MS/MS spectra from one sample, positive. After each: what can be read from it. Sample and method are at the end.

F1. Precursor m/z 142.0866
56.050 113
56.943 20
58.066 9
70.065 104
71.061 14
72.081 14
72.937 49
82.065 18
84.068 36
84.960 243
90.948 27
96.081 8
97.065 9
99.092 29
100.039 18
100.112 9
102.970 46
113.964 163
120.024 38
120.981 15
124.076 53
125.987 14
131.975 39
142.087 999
Best ion formula, uncertain: C7H12NO2+. This scan alone may not settle the call. Eluted at 1.4 min.

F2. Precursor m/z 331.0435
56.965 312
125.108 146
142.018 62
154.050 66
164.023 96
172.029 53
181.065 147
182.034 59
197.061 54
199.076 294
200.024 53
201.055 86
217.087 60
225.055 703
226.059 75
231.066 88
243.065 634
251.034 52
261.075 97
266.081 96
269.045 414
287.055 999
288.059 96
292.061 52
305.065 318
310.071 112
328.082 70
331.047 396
By mass alone: 154.050 C7H8NO3+, 125.108 C7H13N2+. Ranked ion formulas (unconfirmed): C10H12N4O7P+ (57% of fragment height). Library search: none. Eluted at 2.2 min.

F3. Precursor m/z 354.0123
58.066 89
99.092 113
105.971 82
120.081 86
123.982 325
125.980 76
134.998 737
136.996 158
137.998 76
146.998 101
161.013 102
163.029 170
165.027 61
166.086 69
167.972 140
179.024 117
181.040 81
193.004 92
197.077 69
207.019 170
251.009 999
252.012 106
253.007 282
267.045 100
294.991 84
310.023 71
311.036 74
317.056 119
Likely iron adduct ion: FeC10H15N2O7Na+. (p = 0.53). Eluted at 1.5 min.

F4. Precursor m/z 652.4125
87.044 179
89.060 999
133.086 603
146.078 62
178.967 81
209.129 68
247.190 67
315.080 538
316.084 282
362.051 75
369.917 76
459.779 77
[M+NH4]+ of C28H58O15, probably HO-PEG14-OH, OCCOCCOCCOCCOCCOCCOCCOCCOCCOCCOCCOCCOCCOCCO. Class: Organooxygen compounds. (p = 0.77). Eluted at 3.6 min.
Assigned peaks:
  m/z 87.044 C4H7O2+
  m/z 89.060 C4H9O2+ (piece *CCOCCO)
  m/z 133.086 C6H13O3+ (piece *CCOCCOCCO)
  m/z 247.190 C13H27O4+
Candidates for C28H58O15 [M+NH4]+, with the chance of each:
  HO-PEG14-OH, OCCOCCOCCOCCOCCOCCOCCOCCOCCOCCOCCOCCOCCOCCO, p=77%
  not listed, p=23%

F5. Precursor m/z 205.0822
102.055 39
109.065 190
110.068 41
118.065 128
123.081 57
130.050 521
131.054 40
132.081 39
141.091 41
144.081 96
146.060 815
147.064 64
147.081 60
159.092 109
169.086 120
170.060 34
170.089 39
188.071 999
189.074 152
Best ion formula, uncertain: C7H13N2O5+. This spectrum alone may not be enough to confirm it. Some main peaks are unassigned, so the spectrum may be mixed. Eluted at 2.9 min.

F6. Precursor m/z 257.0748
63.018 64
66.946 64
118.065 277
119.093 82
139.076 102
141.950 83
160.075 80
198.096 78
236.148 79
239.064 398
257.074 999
Tentatively Ethylenediaminetriacetic acid, O=C(O)CNCCN(CC(=O)O)CC(=O)O (C8H14N2O6, [M+Na]+). Class: Carboxylic acids and derivatives. This ion alone may not settle the call. (p = 0.66). Eluted at 1.9 min.
Assigned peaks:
  m/z 118.065 C8H8N+ (H6NNaO6 lost)
  m/z 139.076 C8H11O2+ (H3N2NaO4 lost)
  m/z 239.064 C8H12N2NaO5+ (H2O lost)
  m/z 257.074 C8H14N2NaO6+ (precursor)

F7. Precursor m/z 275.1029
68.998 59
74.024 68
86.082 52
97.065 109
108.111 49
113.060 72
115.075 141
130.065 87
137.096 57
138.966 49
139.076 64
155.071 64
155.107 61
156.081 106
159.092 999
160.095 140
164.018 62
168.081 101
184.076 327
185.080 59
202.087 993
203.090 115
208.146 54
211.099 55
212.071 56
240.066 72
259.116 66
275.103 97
Ranked ion formulas (unconfirmed): C14H15N2O4+ (77% of fragment height). The first would be C14H14N2O4 as [M+H]+. Under C14H15N2O4+: fragment formulas: 240.066 C14H10NO3+, 212.071 C13H10NO2+, 202.087 C12H12NO2+, 184.076 C12H10NO+, 168.081 C12H10N+, 159.092 C10H11N2+, 156.081 C11H10N+, 155.071 C8H11O3+, 139.076 C8H11O2+, 130.065 C9H8N+, 115.075 C6H11O2+, 113.060 C6H9O2+, 97.065 C6H9O+, 74.024 C2H4NO2+. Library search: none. Eluted at 3.4 min.

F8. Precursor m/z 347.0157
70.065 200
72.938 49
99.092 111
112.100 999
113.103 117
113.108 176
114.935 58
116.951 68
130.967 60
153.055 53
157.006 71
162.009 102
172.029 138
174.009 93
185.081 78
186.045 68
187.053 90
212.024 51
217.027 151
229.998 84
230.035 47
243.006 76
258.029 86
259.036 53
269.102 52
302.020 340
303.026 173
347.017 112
Likely iron adduct ion: FeC7H17NO11+. (p = 0.68). Eluted at 3.0 min.

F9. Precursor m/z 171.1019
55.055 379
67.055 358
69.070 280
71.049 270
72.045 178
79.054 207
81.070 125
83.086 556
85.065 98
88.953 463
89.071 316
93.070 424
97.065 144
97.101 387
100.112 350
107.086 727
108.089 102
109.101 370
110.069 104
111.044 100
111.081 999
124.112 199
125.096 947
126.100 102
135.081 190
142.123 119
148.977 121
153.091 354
C9H15O3+; most likely C9H14O3 as [M+H]+. No structure assigned. (p = 0.90). Eluted at 3.4 min.
Assigned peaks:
  m/z 55.055 C4H7+ (C5H8O3 lost)
  m/z 67.055 C5H7+ (C4H8O3 lost)
  m/z 69.070 C5H9+ (C4H6O3 lost)
  m/z 71.049 C4H7O+ (C5H8O2 lost)
  m/z 79.054 C6H7+ (C3H8O3 lost)
  m/z 81.070 C6H9+ (C3H6O3 lost)
  m/z 83.086 C6H11+ (C3H4O3 lost)
  m/z 85.065 C5H9O+ (C4H6O2 lost)
  m/z 93.070 C7H9+ (C2H6O3 lost)
  m/z 97.065 C6H9O+ (C3H6O2 lost)
  m/z 97.101 C7H13+ (C2H2O3 lost)
  m/z 107.086 C8H11+ (CH2O2 + H2O lost)
  m/z 109.101 C8H13+ (CH2O3 lost)
  m/z 111.044 C6H7O2+ (C3H8O lost)
  m/z 111.081 C7H11O+ (C2H4O2 lost)
  m/z 125.096 C8H13O+ (CH2O2 lost)
  m/z 135.081 C9H11O+ (2 H2O lost)
  m/z 153.091 C9H13O2+ (H2O lost)
Candidates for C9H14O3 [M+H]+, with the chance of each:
  4-hydroxybut-2-enyl 2-methylbut-2-enoate, CC=C(C)C(=O)OCC=CCO, p=18%
  [(Z)-hex-2-enyl] 2-oxopropanoate, CCCC=CCOC(=O)C(C)=O, p=4%
  not listed, p=78%

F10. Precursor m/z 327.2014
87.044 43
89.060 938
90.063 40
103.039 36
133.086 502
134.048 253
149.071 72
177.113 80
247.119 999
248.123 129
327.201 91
Tentatively heptaethylene glycol, OCCOCCOCCOCCOCCOCCOCCO (C14H30O8, [M+H]+). This ion alone may not settle the call. (p = 0.56). Eluted at 3.0 min.
Assigned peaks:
  m/z 87.044 C4H7O2+
  m/z 89.060 C4H9O2+
  m/z 133.086 C6H13O3+ (C8H18O5 lost)
  m/z 177.113 C8H17O4+ (C6H14O4 lost)
  m/z 247.119 C11H19O6+ (C3H12O2 lost)
  m/z 327.201 C14H31O8+ (precursor)

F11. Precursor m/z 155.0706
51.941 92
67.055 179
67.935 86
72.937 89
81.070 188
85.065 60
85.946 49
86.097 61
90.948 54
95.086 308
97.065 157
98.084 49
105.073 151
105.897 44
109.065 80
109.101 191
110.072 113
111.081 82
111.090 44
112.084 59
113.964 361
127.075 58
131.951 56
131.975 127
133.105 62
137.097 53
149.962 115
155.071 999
Losses from the precursor: CO to 127.075, CO2 to 111.081, CH2O2 to 109.065, C2H2O3 to 81.070. By mass alone: 127.075 C7H11O2+, 111.081 C7H11O+, 110.072 C5H8N3+, 109.065 C7H9O+, 97.065 C6H9O+, 95.086 C7H11+, 85.065 C5H9O+, 81.070 C6H9+, 67.055 C5H7+. No confident formula. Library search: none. Eluted at 3.6 min.

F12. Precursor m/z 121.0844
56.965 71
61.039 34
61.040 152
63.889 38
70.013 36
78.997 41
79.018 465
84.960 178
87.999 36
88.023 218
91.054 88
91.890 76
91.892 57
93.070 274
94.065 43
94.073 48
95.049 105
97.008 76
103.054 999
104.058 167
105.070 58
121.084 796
The ion is C8H10N+. The selected precursor is its M+1 isotope peak. Eluted at 1.5 min.

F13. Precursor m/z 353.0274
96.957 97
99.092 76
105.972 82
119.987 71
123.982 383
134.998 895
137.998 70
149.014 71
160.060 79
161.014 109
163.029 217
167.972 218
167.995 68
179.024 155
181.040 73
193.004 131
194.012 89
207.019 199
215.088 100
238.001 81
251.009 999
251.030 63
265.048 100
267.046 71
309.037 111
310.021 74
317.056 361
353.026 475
Losses from the precursor: CO2 to 309.037. By mass alone: 99.092 C5H11N2+. No confident formula. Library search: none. Eluted at 1.5 min.

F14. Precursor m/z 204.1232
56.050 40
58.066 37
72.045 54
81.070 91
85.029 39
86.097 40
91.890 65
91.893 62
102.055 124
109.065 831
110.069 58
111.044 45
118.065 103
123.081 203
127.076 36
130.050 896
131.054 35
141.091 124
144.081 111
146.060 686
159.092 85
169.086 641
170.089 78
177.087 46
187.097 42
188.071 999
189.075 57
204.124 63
The ion is C9H18NO4+. (p = 0.98). Eluted at 3.1 min.
Assigned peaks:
  m/z 72.045 C3H6NO+ (C6H12O3 lost)
  m/z 81.070 C6H9+ (C3H9NO4 lost)
  m/z 102.055 C4H8NO2+ (C5H10O2 lost)
  m/z 109.065 C7H9O+ (C2H9NO3 lost)
  m/z 111.044 C6H7O2+ (C3H11NO2 lost)
  m/z 118.065 C8H8N+ (CH10O4 lost)
  m/z 123.081 C8H11O+ (CH7NO3 lost)
  m/z 130.050 C5H8NO3+ (C4H10O lost)
  m/z 141.091 C8H13O2+ (CH5NO2 lost)
  m/z 169.086 C9H13O3+ (H2O + NH3 lost)
  m/z 187.097 C9H15O4+ (NH3 lost)
  m/z 204.124 C9H18NO4+ (precursor)

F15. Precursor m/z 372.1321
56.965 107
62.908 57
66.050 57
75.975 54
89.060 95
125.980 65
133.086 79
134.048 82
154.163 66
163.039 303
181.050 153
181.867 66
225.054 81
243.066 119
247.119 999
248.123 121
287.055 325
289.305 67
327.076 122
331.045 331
By mass alone: 133.086 C6H13O3+, 89.060 C4H9O2+. No confident formula. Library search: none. Eluted at 3.1 min.

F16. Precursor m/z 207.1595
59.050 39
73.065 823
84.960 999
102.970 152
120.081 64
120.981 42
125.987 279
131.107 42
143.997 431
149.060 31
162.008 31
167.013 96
C10H23O4+; most likely C10H22O4 as [M+H]+. No structure assigned. Some main peaks are unassigned, so the spectrum may be mixed. Eluted at 3.7 min.

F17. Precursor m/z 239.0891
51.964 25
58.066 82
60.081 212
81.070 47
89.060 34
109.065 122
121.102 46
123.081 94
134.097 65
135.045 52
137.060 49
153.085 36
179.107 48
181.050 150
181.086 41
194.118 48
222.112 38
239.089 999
Best ion formula, uncertain: C10H16NaO5+. This ion alone may not settle the call. Eluted at 3.8 min.

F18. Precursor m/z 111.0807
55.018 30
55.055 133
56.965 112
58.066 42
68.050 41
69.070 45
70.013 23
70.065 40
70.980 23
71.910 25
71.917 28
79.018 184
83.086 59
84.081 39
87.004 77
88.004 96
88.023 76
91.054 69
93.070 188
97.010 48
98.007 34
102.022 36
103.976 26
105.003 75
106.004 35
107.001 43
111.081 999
Losses from the precursor: H2O to 93.070, CO to 83.086, C2H2O to 69.070, C4H8 to 55.018. By mass alone: 93.070 C7H9+, 83.086 C6H11+, 70.065 C4H8N+, 69.070 C5H9+, 68.050 C4H6N+, 55.055 C4H7+, 55.018 C3H3O+. No confident formula. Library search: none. Eluted at 3.7 min.

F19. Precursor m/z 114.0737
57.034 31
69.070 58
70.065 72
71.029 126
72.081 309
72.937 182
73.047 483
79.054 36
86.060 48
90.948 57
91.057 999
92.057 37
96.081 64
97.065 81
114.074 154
No confident formula. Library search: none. Eluted at 2.7 min.

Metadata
Source: Rattus norvegicus
Mass spectrometer: Q Exactive
Sample: sex: male
Dataset: Nicotine Feeding Response Metabolomics
Tags: nicotine, untargetted metabolomics
Repository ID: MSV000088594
